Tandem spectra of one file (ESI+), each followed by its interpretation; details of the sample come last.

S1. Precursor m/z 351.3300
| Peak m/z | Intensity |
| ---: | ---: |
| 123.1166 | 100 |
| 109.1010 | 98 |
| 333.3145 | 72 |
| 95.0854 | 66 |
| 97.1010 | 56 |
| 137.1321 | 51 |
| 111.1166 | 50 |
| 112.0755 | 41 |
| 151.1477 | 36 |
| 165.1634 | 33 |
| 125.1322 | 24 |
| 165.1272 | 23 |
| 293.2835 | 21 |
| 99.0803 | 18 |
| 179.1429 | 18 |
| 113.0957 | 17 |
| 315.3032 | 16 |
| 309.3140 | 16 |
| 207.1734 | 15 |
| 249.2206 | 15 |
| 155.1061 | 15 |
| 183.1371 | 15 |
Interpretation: By mass alone: 151.1477 C11H19+, 137.1321 C10H17+, 125.1322 C9H17+, 123.1166 C9H15+, 111.1166 C8H15+, 109.1010 C8H13+, 97.1010 C7H13+, 95.0854 C7H11+. No formula scored well. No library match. Eluted at 2271 s.

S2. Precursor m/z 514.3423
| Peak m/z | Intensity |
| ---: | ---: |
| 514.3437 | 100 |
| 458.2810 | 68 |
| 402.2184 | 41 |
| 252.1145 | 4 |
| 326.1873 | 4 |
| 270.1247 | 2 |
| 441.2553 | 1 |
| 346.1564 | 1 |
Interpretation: Precursor loses C4H8 to 458.2810. Ranked ion formulas (unconfirmed): C31H49NO3P+ 0.14. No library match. Eluted at 2292 s.

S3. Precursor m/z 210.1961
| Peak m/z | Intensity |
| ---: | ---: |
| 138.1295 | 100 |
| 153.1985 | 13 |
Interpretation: The ion is C12H24N3+. This scan alone may not settle the call. Some main peaks are unassigned, so the spectrum may be mixed. Eluted at 2266 s.

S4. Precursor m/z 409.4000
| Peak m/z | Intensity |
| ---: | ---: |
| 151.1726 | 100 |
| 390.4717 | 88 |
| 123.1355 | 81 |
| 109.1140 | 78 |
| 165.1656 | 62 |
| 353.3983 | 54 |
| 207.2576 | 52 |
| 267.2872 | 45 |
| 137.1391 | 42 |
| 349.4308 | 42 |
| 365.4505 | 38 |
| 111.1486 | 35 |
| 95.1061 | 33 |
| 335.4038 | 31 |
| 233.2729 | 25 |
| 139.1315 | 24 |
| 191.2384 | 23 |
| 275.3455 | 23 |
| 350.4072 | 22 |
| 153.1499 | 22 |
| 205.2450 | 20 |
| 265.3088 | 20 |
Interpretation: The ion is C27H53O2+. This scan alone may not settle the call. Some main peaks are unassigned, so the spectrum may be mixed. Eluted at 2279 s.

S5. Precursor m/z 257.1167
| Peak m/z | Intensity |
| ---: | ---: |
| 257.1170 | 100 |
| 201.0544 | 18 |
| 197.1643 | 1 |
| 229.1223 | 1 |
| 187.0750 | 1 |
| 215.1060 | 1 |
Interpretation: Likely formula C16H16O3 ([M+H]+, ion C16H17O3+). Eluted at 2256 s.
Peak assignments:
257.1170 C16H17O3+ (precursor)
229.1223 C15H17O2+ (loss of CO)
201.0544 C12H9O3+ (loss of C4H8)

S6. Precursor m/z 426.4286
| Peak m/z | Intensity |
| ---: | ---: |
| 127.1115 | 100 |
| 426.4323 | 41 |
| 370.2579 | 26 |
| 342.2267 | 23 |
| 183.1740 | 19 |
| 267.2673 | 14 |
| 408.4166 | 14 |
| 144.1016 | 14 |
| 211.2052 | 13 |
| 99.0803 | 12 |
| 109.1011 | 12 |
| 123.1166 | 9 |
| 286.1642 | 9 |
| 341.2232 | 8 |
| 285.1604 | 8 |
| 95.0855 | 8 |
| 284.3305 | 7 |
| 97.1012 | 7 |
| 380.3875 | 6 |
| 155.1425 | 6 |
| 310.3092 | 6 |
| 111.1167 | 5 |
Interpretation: Ranked ion formulas (unconfirmed): C27H56NO2+ 0.85. Top candidate: [M+H]+ of C27H55NO2. If C27H56NO2+: main product ions: 408.4166 C27H54NO+, 380.3875 C25H50NO+, 310.3092 C20H40NO+, 284.3305 C19H42N+, 267.2673 C18H35O+, 211.2052 C14H27O+, 183.1740 C12H23O+, 155.1425 C10H19O+, 144.1016 C7H14NO2+, 127.1115 C8H15O+, 123.1166 C9H15+, 111.1167 C8H15+, 109.1011 C8H13+, 99.0803 C6H11O+, 97.1012 C7H13+, 95.0855 C7H11+. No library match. Eluted at 2297 s.

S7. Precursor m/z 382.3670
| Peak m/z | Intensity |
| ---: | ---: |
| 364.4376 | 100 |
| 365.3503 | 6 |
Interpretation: The ion is C24H48NO2+. This scan alone may not settle the call. Some main peaks are unassigned, so the spectrum may be mixed. Eluted at 2255 s.

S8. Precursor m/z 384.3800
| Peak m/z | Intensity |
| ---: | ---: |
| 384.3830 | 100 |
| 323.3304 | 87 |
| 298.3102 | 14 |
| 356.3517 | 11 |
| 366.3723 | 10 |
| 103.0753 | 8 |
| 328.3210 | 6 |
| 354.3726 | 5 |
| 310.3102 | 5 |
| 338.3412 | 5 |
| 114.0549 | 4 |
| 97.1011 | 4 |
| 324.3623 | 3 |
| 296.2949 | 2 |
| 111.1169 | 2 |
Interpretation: Likely formula C24H49NO2 ([M+H]+, ion C24H50NO2+). Eluted at 2300 s.
Possible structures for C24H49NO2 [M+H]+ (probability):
29% NAE 22:0, CCCCCCCCCCCCCCCCCCCCCC(=O)NCCO
71% none of these
Peak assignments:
384.3830 C24H50NO2+ (precursor)
366.3723 C24H48NO+ (loss of H2O)
356.3517 C22H46NO2+ (loss of C2H4)
354.3726 C23H48NO+ (loss of CH2O)
338.3412 C22H44NO+ (loss of C2H6O)
328.3210 C20H42NO2+ (loss of C4H8)
323.3304 C22H43O+ (loss of C2H7NO)
310.3102 C20H40NO+ (loss of C4H10O)
298.3102 C19H40NO+ (loss of C5H10O)
103.0753 C5H11O2+
97.1011 C7H13+

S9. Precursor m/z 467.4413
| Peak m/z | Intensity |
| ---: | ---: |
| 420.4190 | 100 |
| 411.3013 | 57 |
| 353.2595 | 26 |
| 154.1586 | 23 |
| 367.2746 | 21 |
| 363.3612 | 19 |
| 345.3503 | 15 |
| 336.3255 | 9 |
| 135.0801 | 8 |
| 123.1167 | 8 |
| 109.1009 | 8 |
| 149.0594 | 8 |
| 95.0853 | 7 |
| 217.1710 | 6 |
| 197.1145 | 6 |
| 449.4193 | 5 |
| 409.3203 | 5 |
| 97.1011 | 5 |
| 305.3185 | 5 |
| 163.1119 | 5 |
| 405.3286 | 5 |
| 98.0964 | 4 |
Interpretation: By mass alone: 154.1586 C10H20N+, 123.1167 C9H15+, 109.1009 C8H13+, 95.0853 C7H11+. No formula scored well. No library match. Eluted at 2284 s.

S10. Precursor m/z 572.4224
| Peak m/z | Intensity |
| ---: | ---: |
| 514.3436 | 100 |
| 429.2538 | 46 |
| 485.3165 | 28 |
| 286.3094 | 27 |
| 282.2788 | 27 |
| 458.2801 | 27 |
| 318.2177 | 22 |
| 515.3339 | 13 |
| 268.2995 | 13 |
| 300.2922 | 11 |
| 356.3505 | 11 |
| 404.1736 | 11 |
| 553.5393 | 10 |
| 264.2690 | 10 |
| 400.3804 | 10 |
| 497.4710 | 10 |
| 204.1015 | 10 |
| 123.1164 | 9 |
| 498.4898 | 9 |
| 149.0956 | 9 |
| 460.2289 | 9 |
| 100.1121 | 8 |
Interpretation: By mass alone: 123.1164 C9H15+, 100.1121 C6H14N+. No formula scored well. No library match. Eluted at 2287 s.

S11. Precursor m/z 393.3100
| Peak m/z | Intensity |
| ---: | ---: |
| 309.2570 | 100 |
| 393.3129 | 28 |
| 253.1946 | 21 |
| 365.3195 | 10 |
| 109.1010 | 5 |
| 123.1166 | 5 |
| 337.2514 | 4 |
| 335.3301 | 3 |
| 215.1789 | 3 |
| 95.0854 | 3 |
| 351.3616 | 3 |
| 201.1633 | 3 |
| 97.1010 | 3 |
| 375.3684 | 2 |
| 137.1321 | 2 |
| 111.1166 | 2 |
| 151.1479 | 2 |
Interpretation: By mass alone: 109.1010 C8H13+. Ranked ion formulas (unconfirmed): C23H41N2O3+ 0.15. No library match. Eluted at 2264 s.

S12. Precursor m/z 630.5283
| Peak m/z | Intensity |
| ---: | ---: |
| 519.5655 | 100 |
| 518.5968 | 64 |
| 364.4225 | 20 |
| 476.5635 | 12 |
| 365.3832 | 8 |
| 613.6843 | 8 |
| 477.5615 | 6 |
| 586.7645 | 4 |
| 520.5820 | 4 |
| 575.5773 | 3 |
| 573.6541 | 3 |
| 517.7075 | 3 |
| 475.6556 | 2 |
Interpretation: Reads as inorganic or metal-containing ion. Eluted at 2269 s.

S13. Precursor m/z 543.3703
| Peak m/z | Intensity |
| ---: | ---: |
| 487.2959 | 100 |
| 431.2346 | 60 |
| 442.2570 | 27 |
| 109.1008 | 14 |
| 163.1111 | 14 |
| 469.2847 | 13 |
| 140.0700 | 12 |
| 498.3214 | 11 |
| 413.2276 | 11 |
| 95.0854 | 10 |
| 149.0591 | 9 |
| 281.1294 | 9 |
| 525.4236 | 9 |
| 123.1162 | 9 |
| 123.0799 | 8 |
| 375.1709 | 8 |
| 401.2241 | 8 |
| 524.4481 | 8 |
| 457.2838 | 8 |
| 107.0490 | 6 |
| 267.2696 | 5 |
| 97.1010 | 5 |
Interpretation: By mass alone: 123.1162 C9H15+, 109.1008 C8H13+, 97.1010 C7H13+, 95.0854 C7H11+. No formula scored well. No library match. Eluted at 2279 s.

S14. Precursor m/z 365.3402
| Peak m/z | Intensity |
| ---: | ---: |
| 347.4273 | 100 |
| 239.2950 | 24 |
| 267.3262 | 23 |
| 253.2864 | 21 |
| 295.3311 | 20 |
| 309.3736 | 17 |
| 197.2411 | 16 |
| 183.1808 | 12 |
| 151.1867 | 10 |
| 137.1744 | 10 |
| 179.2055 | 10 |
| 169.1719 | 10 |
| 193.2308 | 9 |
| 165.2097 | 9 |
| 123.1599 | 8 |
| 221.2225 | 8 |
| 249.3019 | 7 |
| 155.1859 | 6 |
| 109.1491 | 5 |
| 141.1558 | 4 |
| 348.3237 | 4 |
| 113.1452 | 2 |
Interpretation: The ion is C24H45O2+. This scan alone may not settle the call. Some main peaks are unassigned, so the spectrum may be mixed. Eluted at 2289 s.

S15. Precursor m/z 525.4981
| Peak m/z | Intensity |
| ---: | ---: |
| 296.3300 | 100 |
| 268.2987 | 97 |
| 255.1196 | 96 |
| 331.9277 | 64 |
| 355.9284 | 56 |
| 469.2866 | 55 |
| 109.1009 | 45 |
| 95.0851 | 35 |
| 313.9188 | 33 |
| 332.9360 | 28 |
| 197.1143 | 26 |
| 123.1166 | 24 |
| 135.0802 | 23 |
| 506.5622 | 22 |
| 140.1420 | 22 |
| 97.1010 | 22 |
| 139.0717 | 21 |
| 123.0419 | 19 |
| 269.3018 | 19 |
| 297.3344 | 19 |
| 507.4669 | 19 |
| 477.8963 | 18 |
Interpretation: By mass alone: 123.1166 C9H15+, 109.1009 C8H13+, 97.1010 C7H13+, 95.0851 C7H11+. No formula scored well. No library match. Eluted at 2275 s.

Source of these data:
Source: Homo sapiens
Acquired on: LTQ Orbitrap Velos
Material: primary human airway epithelial cells
Time: 12 h
Method: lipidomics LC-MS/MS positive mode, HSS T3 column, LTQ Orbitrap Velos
Treatment: mock infection
Dataset: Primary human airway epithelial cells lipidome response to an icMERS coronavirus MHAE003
